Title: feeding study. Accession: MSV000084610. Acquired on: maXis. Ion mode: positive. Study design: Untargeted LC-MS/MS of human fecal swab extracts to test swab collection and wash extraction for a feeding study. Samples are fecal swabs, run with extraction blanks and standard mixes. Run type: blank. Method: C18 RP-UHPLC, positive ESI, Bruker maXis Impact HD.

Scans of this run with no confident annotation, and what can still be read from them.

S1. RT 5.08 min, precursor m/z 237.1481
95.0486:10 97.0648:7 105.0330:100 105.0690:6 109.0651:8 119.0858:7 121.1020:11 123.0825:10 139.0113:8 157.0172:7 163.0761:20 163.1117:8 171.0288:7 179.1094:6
Likely formula C14H20O3 ([M+H]+, ion C14H21O3+). Estimated probability 0.73.
Annotated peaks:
  163.1117: C11H15O+ (loss of C3H6O2)
  163.0761: C10H11O2+ (loss of C4H10O)
  119.0858: C9H11+
  109.0651: C7H9O+
  105.0690: C8H9+
  105.0330: C7H5O+
  97.0648: C6H9O+
  95.0486: C6H7O+

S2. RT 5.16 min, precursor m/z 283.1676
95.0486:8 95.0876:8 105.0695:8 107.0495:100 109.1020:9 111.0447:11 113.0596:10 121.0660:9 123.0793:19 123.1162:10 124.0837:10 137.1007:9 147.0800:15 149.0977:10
Ion formula probably C19H23O2+. A better scan would help confirm this. Estimated probability 0.68.
Annotated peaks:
  149.0977: C10H13O+
  147.0800: C10H11O+
  123.1162: C9H15+
  113.0596: C6H9O2+
  111.0447: C6H7O2+
  109.1020: C8H13+
  107.0495: C7H7O+
  105.0695: C8H9+
  95.0486: C6H7O+

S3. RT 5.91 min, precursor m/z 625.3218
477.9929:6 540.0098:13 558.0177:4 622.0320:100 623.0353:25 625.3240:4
Ion formula probably C30H50NaO12+. Another ion of the same compound would help confirm this. Some main peaks are unassigned, so the spectrum may be mixed.

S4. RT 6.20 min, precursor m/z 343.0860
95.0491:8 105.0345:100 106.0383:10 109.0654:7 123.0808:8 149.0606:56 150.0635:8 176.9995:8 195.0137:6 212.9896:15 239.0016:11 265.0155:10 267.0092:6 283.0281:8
Formula candidates: C16H15N4O3S+ (89% of fragment height).

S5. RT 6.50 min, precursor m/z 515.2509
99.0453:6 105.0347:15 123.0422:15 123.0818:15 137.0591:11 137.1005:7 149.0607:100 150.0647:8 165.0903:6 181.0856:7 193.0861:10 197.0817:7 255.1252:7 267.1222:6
Ion formula probably C21H35N6O9+. The call may need more than this one scan. Estimated probability 0.72.
Annotated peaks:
  165.0903: C10H13O2+
  149.0607: C9H9O2+
  105.0347: C7H5O+
  99.0453: C5H7O2+

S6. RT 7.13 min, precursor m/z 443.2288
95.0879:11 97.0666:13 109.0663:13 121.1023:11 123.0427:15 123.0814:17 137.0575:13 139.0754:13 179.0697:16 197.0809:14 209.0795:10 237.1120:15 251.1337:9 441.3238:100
Ion formula probably C22H35O9+. The call may need more than this one scan.

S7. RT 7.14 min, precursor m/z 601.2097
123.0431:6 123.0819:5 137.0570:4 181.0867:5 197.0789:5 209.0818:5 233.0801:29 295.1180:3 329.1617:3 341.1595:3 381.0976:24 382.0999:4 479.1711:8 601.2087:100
Formula candidates: C22H37N2O17+ (100% of fragment height).

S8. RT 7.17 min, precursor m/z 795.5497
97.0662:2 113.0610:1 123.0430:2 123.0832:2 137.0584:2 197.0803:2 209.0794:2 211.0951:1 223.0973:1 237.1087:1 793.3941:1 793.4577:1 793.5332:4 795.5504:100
Small ions: 113.0610 C6H9O2+, 97.0662 C6H9O+.

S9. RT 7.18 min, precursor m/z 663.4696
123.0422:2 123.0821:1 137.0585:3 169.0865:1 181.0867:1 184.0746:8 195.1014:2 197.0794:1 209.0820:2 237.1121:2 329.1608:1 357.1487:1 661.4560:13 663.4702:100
Not annotated.

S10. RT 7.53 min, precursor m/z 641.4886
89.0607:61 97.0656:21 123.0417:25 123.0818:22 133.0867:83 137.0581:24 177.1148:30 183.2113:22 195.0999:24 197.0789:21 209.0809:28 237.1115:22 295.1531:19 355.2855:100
Small ions: 89.0607 C4H9O2+. Often a marker: 89.0607 (polyethylene glycol unit); isomers are possible.

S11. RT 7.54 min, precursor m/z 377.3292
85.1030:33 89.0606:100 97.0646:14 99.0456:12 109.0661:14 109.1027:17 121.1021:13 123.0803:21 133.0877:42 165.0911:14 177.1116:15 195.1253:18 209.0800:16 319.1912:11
Small ions: 109.1027 C8H13+, 109.0661 C7H9O+, 99.0456 C5H7O2+, 89.0606 C4H9O2+. Often a marker: 89.0606 (polyethylene glycol unit); isomers are possible.

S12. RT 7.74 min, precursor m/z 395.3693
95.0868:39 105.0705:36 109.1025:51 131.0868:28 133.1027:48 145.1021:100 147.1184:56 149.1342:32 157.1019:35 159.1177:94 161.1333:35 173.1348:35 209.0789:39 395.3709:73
Ion formula probably C29H47+. Class: Steroids and steroid derivatives. A better scan would help confirm this. Estimated probability 0.86.
Annotated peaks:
  395.3709: precursor
  161.1333: C12H17+
  159.1177: C12H15+
  157.1019: C12H13+
  149.1342: C11H17+
  147.1184: C11H15+
  145.1021: C11H13+
  133.1027: C10H13+
  131.0868: C10H11+
  109.1025: C8H13+
  105.0705: C8H9+
  95.0868: C7H11+
Chance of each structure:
  Ikshusterol, CCC(CCC(C)C1CCC2C3C(O)C=C4CC(O)CCC4(C)C3CCC12C)C(C)C as [M+H-2H2O]+ (0.15)
  Stigmast-4-ene-3,6-diol, CCC(CCC(C)C1CCC2C3CC(O)C4=CC(O)CCC4(C)C3CCC12C)C(C)C as [M+H-2H2O]+ (0.04)
  CCC(CCC(C)C1CCC2C3C=CC4=CC=CCC4(C)C3CCC12C)C(C)C as [M+H]+ (0.03)
  other (0.78)

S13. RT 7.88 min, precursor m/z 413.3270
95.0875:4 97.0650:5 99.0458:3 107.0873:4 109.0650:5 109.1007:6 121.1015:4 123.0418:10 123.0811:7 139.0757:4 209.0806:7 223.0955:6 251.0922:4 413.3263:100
Not annotated.

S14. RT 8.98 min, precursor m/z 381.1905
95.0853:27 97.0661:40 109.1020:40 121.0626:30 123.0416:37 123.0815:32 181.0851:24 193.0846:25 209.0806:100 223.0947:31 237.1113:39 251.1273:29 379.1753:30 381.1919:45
Formula candidates: C18H30NaO7+ (96% of fragment height). Small ions: 109.1020 C8H13+, 97.0661 C6H9O+.

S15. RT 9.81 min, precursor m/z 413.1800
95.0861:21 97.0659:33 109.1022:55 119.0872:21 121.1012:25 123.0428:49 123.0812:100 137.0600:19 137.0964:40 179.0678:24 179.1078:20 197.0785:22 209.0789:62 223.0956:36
Small ions: 109.1022 C8H13+, 95.0861 C7H11+.
